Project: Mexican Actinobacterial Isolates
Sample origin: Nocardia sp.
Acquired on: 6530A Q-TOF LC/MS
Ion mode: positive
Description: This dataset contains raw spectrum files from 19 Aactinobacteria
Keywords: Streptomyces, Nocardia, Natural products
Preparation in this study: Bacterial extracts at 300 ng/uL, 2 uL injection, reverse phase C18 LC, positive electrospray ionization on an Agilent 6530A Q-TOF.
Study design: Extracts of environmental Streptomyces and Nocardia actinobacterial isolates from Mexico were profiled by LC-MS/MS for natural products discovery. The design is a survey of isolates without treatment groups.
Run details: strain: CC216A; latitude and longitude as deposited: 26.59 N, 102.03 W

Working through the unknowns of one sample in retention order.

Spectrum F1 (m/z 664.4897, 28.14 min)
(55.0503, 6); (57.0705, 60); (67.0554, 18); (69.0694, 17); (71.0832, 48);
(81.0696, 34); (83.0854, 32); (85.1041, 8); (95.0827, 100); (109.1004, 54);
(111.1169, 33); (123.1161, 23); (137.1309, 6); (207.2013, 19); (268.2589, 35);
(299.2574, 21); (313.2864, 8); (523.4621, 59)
Best ion formula, uncertain: C35H71NO8P+. Likely class: Glycerophospholipids. (p = 0.61).
Peak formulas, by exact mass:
57.0705: C4H9+
67.0554: C5H7+
69.0694: C5H9+
81.0696: C6H9+
83.0854: C6H11+
109.1004: C8H13+
111.1169: C8H15+
123.1161: C9H15+
137.1309: C10H17+
299.2574: C18H35O3+
313.2864: C23H37+

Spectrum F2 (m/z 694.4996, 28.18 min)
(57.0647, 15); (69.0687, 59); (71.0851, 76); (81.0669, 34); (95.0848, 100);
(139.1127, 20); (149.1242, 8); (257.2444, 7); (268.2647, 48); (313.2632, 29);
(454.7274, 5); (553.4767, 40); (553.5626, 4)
Losses from the precursor: C2H8NO4P to 553.4767. Fragments with one fitting formula: 71.0851 C5H11+, 69.0687 C5H9+. No confident formula. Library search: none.

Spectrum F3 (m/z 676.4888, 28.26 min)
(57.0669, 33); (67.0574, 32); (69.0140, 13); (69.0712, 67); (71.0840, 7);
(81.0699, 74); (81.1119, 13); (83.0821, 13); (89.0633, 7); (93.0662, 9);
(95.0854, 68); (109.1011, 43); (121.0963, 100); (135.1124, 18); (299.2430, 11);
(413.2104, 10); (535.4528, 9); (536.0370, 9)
Best ion formula, uncertain: C36H71NO8P+. Likely class: Glycerophospholipids. (p = 0.88).
Peak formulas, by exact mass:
69.0712: C5H9+
71.0840: C5H11+
81.0699: C6H9+
95.0854: C7H11+
109.1011: C8H13+

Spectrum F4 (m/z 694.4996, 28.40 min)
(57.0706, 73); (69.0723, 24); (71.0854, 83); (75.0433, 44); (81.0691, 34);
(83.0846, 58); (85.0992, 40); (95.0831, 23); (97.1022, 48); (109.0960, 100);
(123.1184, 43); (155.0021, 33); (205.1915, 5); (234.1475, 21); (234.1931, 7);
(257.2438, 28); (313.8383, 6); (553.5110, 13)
Best ion formula, uncertain: C36H73NO9P+. (p = 0.81).
Peak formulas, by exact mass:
57.0706: C4H9+
71.0854: C5H11+
75.0433: C3H7O2+
81.0691: C6H9+
83.0846: C6H11+
85.0992: C6H13+
97.1022: C7H13+
123.1184: C9H15+
234.1475: C14H20NO2+

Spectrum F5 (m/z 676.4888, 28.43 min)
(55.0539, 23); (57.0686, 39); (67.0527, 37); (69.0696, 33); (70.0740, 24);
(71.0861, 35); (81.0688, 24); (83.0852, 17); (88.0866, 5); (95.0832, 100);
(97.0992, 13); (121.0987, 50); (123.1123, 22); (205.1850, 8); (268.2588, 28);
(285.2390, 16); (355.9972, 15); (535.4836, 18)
Best ion formula, uncertain: C36H71NO8P+. (p = 0.62).
Peak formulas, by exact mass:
55.0539: C4H7+
57.0686: C4H9+
67.0527: C5H7+
69.0696: C5H9+
71.0861: C5H11+
81.0688: C6H9+
83.0852: C6H11+
97.0992: C7H13+
285.2390: C17H33O3+
535.4836: C31H68O4P+ (C5H3NO4 lost)

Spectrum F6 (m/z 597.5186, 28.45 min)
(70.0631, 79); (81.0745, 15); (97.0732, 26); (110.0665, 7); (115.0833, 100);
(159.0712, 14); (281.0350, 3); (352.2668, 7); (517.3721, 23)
Best ion formula, uncertain: C35H69N2O5+. A better scan would help confirm this.

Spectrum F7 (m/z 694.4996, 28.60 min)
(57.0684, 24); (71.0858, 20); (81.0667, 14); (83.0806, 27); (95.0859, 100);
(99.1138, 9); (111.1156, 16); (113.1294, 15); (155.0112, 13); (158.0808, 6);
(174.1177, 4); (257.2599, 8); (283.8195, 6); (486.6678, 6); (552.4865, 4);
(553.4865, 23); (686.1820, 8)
Best ion formula, uncertain: C36H73NO9P+. (p = 0.73).
Ranked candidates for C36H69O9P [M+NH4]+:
CCCCCCC=CCCCCCCCCCC(=O)OC(COC(=O)CCCCCCCCCCCC)COP(=O)(O)OCCO 35%
not listed 65%
Peak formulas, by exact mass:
57.0684: C4H9+
71.0858: C5H11+
95.0859: C7H11+
111.1156: C8H15+
158.0808: C7H12NO3+
553.4865: C34H65O5+ (C2H8NO4P lost)

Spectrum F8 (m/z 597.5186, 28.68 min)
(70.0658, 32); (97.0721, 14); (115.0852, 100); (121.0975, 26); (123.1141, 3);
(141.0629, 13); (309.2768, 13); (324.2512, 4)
Ion C35H69N2O5+, likely [M+H]+ of C35H68N2O5; structure open. Likely class: Carboxylic acids and derivatives. A better scan would help confirm this. (p = 0.70).
Ranked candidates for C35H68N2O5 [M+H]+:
5-amino-2-(7-icosanoyloxydecanoylamino)pentanoic acid, CCCCCCCCCCCCCCCCCCCC(=O)OC(CCC)CCCCCC(=O)NC(CCCN)C(=O)O 17%
5-amino-2-(9-undecanoyloxynonadecanoylamino)pentanoic acid, CCCCCCCCCCC(=O)OC(CCCCCCCCCC)CCCCCCCC(=O)NC(CCCN)C(=O)O 8%
5-amino-2-(9-decanoyloxyicosanoylamino)pentanoic acid, CCCCCCCCCCCC(CCCCCCCC(=O)NC(CCCN)C(=O)O)OC(=O)CCCCCCCCC 8%
CCCCCCCCCCCCCCC(=O)OC(CCCCCCC)CCCCCCC(=O)NC(CCCN)C(=O)O 8%
5-amino-2-(9-dodecanoyloxyoctadecanoylamino)pentanoic acid, CCCCCCCCCCCC(=O)OC(CCCCCCCCC)CCCCCCCC(=O)NC(CCCN)C(=O)O 6%
not listed 53%
Peak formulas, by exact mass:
70.0658: C4H8N+
115.0852: C5H11N2O+
121.0975: C4H13N2O2+
309.2768: C20H37O2+

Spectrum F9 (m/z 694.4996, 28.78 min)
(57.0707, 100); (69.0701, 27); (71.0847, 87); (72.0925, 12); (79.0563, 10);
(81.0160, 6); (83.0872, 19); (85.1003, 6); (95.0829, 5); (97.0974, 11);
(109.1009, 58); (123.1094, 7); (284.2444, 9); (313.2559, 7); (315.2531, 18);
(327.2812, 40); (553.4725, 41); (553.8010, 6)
Best ion formula, uncertain: C36H73NO9P+. A better scan would help confirm this. (p = 0.67).
Ranked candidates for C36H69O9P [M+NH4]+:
CCCCCCC=CCCCCCCCCCC(=O)OC(COC(=O)CCCCCCCCCCCC)COP(=O)(O)OCCO 22%
not listed 78%
Peak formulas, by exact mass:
57.0707: C4H9+
69.0701: C5H9+
71.0847: C5H11+
83.0872: C6H11+
85.1003: C6H13+
109.1009: C8H13+
315.2531: C18H35O4+
553.4725: C34H66O3P+ (C2H7NO6 lost)

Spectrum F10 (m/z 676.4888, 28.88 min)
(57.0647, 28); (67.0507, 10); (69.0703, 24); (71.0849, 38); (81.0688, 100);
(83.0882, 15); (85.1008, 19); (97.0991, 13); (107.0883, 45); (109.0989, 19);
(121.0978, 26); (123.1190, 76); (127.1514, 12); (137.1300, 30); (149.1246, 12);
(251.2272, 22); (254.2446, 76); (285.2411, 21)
Ion C36H71NO8P+, likely [M+H]+ of C36H70NO8P; structure open. Much of the strong signal is not assigned to this ion.

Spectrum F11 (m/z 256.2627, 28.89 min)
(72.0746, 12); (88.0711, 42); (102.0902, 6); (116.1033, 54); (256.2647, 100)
The ion is C16H34NO+. Much of the strong signal is not assigned to this ion.

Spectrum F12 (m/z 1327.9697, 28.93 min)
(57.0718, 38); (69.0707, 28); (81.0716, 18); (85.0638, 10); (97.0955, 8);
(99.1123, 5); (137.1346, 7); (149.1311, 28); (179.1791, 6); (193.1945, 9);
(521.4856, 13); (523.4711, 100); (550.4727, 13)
The ion is C70H141N2O16P2+. Another ion of the same compound would help confirm this. Much of the strong signal is not assigned to this ion.

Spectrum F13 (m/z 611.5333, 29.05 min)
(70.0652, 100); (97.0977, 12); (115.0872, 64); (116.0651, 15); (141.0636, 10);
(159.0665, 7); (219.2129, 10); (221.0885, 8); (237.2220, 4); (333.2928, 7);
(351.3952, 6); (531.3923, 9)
Ion C36H71N2O5+, likely [M+H]+ of C36H70N2O5; structure open. Likely class: Carboxylic acids and derivatives. A better scan would help confirm this. (p = 0.87).
Ranked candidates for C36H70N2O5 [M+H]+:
CCCCCCCCCCCCCCCC(=O)OC(CCCCCCC)CCCCCCC(=O)NC(CCCN)C(=O)O 8%
CCCCCCCCCCCCCCCC(=O)OC(CCCCCCCCCCCC)CC(=O)NC(CCCN)C(=O)O (in silico) 5%
not listed 87%
Peak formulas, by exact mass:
70.0652: C4H8N+
115.0872: C5H11N2O+
159.0665: C7H11O4+
219.2129: C16H27+
237.2220: C16H29O+
333.2928: C21H37N2O+
351.3952: C25H51+

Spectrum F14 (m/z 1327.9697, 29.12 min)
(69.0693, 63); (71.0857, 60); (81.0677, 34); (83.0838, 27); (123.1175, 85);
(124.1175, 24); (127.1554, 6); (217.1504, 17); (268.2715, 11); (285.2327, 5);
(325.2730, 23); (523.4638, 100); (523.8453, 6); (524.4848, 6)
The ion is C70H141N2O16P2+. Another ion of the same compound would help confirm this. (p = 0.97).
Peak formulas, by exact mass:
69.0693: C5H9+
71.0857: C5H11+
83.0838: C6H11+
123.1175: C9H15+

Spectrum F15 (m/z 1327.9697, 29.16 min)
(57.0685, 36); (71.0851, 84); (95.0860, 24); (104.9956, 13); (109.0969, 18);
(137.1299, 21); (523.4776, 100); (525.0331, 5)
The ion is C70H141N2O16P2+. Likely class: Glycerophospholipids. Another ion of the same compound would help confirm this. (p = 0.98).
Peak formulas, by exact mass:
57.0685: C4H9+
71.0851: C5H11+
95.0860: C7H11+

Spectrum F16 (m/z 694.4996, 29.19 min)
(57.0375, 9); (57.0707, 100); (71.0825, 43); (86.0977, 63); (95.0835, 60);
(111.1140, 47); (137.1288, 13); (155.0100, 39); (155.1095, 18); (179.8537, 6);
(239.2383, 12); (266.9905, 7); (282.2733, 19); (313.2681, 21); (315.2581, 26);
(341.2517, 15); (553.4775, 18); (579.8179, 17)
Losses from the precursor: C2H8NO4P to 553.4775. Fragments with one fitting formula: 86.0977 C5H12N+, 57.0707 C4H9+. Often a marker: 86.0977 (leucine or isoleucine immonium); isomers are possible. No confident formula. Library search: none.

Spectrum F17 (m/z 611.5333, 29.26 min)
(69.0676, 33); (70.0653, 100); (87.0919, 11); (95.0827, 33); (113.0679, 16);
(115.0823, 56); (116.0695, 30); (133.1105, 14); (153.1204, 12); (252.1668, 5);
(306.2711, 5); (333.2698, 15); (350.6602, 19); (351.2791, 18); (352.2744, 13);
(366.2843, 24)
Best ion formula, uncertain: C36H71N2O5+. (p = 0.60).
Ranked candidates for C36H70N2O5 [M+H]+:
5-amino-2-(9-decanoyloxyhenicosanoylamino)pentanoic acid, CCCCCCCCCCCCC(CCCCCCCC(=O)NC(CCCN)C(=O)O)OC(=O)CCCCCCCCC 35%
5-amino-2-(9-undecanoyloxyicosanoylamino)pentanoic acid, CCCCCCCCCCCC(CCCCCCCC(=O)NC(CCCN)C(=O)O)OC(=O)CCCCCCCCCC 4%
5-amino-2-(7-henicosanoyloxydecanoylamino)pentanoic acid, CCCCCCCCCCCCCCCCCCCCC(=O)OC(CCC)CCCCCC(=O)NC(CCCN)C(=O)O 3%
not listed 58%
Peak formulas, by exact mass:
70.0653: C4H8N+
87.0919: C4H11N2+
116.0695: C5H10NO2+

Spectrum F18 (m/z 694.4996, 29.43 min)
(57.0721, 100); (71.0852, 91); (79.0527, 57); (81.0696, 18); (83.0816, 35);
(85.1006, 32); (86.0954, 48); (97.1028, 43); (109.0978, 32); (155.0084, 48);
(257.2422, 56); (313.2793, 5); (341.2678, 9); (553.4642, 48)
Fragments with one fitting formula: 97.1028 C7H13+, 86.0954 C5H12N+, 85.1006 C6H13+, 71.0852 C5H11+. Often a marker: 86.0954 (leucine or isoleucine immonium); isomers are possible. No confident formula. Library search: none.

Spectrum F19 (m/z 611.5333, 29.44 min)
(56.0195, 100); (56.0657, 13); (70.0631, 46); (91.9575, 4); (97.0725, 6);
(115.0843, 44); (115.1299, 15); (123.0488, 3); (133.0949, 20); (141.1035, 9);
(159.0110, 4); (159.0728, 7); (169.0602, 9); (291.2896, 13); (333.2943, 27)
The ion is C36H71N2O5+. A better scan would help confirm this. Much of the strong signal is not assigned to this ion.

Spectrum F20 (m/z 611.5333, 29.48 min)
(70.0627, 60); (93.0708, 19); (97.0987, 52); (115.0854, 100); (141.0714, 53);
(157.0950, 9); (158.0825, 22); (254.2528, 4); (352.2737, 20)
Ion C36H71N2O5+, likely [M+H]+ of C36H70N2O5; structure open. Likely class: Carboxylic acids and derivatives. A better scan would help confirm this. (p = 0.89).
Ranked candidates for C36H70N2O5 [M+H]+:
CCCCCCCCCCCCCCCC(=O)OC(CCCCCCC)CCCCCCC(=O)NC(CCCN)C(=O)O 8%
CCCCCCCCCCCCCCCC(=O)OC(CCCCCCCCCCCC)CC(=O)NC(CCCN)C(=O)O (in silico) 5%
not listed 87%
Peak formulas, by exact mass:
93.0708: C7H9+
115.0854: C5H11N2O+
141.0714: C11H9+
158.0825: C7H12NO3+

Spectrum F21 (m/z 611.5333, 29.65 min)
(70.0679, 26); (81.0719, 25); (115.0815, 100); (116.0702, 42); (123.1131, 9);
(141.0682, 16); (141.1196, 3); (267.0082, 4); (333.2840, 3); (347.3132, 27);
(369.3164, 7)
The ion is C36H71N2O5+. A better scan would help confirm this. Much of the strong signal is not assigned to this ion.

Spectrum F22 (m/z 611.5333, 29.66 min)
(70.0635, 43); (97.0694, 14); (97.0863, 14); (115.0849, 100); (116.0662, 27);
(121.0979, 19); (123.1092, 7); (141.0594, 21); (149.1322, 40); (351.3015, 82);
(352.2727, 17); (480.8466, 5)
Ion C36H71N2O5+, likely [M+H]+ of C36H70N2O5; structure open. Likely class: Carboxylic acids and derivatives. A better scan would help confirm this. (p = 0.90).
Ranked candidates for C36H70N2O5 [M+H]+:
CCCCCCCCCCCCCCCC(=O)OC(CCCCCCC)CCCCCCC(=O)NC(CCCN)C(=O)O 8%
CCCCCCCCCCCCCCCC(=O)OC(CCCCCCCCCCCC)CC(=O)NC(CCCN)C(=O)O (in silico) 5%
not listed 87%
Peak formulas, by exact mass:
70.0635: C4H8N+
115.0849: C5H11N2O+
121.0979: C4H13N2O2+
149.1322: C11H17+
351.3015: C21H39N2O2+

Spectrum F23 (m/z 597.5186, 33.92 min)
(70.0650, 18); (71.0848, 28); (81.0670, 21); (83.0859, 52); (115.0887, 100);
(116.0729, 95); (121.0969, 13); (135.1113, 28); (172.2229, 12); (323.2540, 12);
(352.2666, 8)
Ion C35H69N2O5+, likely [M+H]+ of C35H68N2O5; structure open. Much of the strong signal is not assigned to this ion.

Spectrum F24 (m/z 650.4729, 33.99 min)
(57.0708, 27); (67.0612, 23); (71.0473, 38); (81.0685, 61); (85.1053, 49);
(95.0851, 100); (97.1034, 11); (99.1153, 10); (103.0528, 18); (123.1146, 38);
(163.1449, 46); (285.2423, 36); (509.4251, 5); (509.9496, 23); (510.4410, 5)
Best ion formula, uncertain: C34H69NO8P+. (p = 0.56).
Peak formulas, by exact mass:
57.0708: C4H9+
71.0473: C4H7O+
81.0685: C6H9+
95.0851: C7H11+
99.1153: C7H15+
103.0528: C8H7+
285.2423: C17H33O3+
509.4251: C31H57O5+ (C3H12NO3P lost)

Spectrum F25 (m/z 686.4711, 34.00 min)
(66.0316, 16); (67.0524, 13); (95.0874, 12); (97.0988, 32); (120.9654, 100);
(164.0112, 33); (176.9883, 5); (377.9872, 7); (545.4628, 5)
Best ion formula, uncertain: C35H70NNaO8P+. Much of the strong signal is not assigned to this ion.
